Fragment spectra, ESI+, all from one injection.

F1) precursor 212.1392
    m=195.112 h=100 [C10H15N2O2+ (NH3 lost)]
    m=212.139 h=31 [precursor]
    m=167.118 h=13 [C9H15N2O+ (CH3NO lost)]
    m=196.112 h=12
    m=84.959 h=9
    m=81.034 h=5
    m=108.041 h=5
    m=101.061 h=5
    m=138.052 h=5
    m=135.061 h=4
    m=193.100 h=4
    m=131.970 h=4
    m=193.049 h=4
    m=98.057 h=4
    m=182.980 h=4
Annotation: Ion formula C10H18N3O2+; adduct and structure open. A better scan would help confirm this. Confidence 0.97. Observed at 31 s.
Ranked candidates: O=C1C2CCCN2C(=O)C2CCCN12 as [M+NH4]+ 15%; NCCCC1NC(=O)C2CCCN2C1=O as [M+H]+ 4%; not listed 81%

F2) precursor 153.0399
    m=153.039 h=100 [precursor]
    m=110.035 h=14 [C4H4N3O+ (HNCO lost)]
    m=136.014 h=11
    m=124.078 h=10
    m=130.984 h=7
    m=134.942 h=6
Annotation: Tentative composition C5H5N4O2+. Confidence 0.54. Observed at 34 s.
Ranked candidates for C5H4N4O2 [M+H]+: Oxypurinol, O=c1nc2[nH][nH]cc-2c(=O)[nH]1 48%; not listed 52%

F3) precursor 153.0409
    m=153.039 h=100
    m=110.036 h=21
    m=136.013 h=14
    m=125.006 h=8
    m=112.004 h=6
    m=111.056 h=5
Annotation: Ion C5H5N4O2+, likely [M+H]+ of C5H4N4O2; structure open. Observed at 34 s.

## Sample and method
Sample origin: Homo sapiens
Mass spectrometer: maXis impact HD
Material: stool (fecal swab)
Extract: 90% ethanol-water
Method: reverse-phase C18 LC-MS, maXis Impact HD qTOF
Dataset: American Gut Phase 1 - Metabolomics
Repository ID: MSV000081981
